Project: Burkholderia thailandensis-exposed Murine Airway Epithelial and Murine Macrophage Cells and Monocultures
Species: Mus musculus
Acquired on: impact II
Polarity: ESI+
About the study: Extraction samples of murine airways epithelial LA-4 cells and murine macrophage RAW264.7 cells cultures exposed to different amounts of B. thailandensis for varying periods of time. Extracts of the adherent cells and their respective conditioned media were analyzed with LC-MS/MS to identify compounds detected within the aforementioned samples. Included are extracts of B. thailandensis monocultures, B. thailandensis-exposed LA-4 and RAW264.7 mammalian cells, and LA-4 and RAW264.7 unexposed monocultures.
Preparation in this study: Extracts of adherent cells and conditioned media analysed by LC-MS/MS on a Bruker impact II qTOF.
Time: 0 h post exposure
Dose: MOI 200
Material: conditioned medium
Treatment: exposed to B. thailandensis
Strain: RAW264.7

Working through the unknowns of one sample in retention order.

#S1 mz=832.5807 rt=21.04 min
184.074:999[C5H15NO4P+] 146.982:486 832.580:392[precursor] 86.096:159[C5H12N+] 649.516:99 341.306:38
What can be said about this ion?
Probably PC 40:7, C48H82NO8P, as [M+H]+. This scan alone may not settle the call. Confidence 0.76.

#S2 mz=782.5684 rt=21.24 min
184.073:999[C5H15NO4P+] 782.566:196[precursor] 86.096:86[C5H12N+] 780.552:51
What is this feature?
Likely formula C44H80NO8P ([M+H]+, ion C44H81NO8P+). Likely class: Glycerophospholipids. Confidence 0.94.

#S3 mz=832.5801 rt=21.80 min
184.074:999[C5H15NO4P+] 832.581:378[precursor] 86.096:107[C5H12N+]
Identity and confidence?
Tentative composition C48H83NO8P+. Likely class: Glycerophospholipids. Confidence 0.68.

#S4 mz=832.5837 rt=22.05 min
184.073:999[C5H15NO4P+] 832.581:254[precursor] 86.096:144[C5H12N+]
Identity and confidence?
Tentative composition C48H83NO8P+. Likely class: Glycerophospholipids. Confidence 0.68.
